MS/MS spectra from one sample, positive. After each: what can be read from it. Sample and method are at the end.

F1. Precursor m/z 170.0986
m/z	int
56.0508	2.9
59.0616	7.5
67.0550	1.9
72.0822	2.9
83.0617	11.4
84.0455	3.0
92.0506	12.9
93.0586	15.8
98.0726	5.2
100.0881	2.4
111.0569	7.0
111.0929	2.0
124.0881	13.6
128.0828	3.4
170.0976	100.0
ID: Neutral losses: C6H6 to 92.0506. Fragments with one fitting formula: 92.0506 C6H6N+, 67.0550 C5H7+. Formula: undetermined. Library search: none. Elutes at 7.1 min.

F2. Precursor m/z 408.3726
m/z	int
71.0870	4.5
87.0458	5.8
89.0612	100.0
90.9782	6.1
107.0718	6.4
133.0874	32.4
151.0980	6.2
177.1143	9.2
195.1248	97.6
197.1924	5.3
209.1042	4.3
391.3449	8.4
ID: Ion C22H50NO5+, likely [M+NH4]+ of C22H46O5; structure open. Confidence 0.83. Elutes at 6.8 min.
Possible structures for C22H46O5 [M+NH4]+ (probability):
2-[2-[2-(2-tetradecoxyethoxy)ethoxy]ethoxy]ethanol, CCCCCCCCCCCCCCOCCOCCOCCOCCO (0.15)
CCCCCCCCCCCCC(C)OCCOCCOCCOCCO (in silico) (0.03)
something else (0.82)
Peaks:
m/z 107.0718 C4H11O3+
m/z 151.0980 C6H15O4+
m/z 195.1248 C8H19O5+
m/z 391.3449 C22H47O5+ (loss of NH3)

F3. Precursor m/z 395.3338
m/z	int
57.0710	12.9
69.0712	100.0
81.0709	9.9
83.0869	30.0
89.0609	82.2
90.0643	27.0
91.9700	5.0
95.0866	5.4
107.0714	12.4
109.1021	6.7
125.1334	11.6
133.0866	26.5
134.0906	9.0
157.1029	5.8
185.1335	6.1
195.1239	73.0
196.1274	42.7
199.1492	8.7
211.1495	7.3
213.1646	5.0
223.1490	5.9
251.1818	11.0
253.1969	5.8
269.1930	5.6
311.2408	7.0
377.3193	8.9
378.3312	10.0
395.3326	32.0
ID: Fragments with one fitting formula: 125.1334 C9H17+, 109.1021 C8H13+, 95.0866 C7H11+, 89.0609 C4H9O2+, 83.0869 C6H11+, 81.0709 C6H9+, 69.0712 C5H9+, 57.0710 C4H9+. Possible markers: 89.0609 (polyethylene glycol unit). Formula: undetermined. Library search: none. Elutes at 6.6 min.

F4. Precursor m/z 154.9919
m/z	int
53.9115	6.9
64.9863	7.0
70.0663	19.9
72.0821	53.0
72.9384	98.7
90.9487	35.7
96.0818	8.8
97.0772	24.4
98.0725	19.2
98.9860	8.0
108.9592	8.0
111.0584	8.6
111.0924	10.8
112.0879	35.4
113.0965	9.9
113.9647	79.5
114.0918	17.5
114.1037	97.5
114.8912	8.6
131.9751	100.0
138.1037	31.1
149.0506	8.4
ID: Formula: undetermined. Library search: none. Elutes at 6.8 min.

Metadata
Organism or sample type: Solanum tuberosum
Mass spectrometer: Orbitrap
Extract: methanol with 1% acetic acid
Material: tuber skin (periderm)
Repository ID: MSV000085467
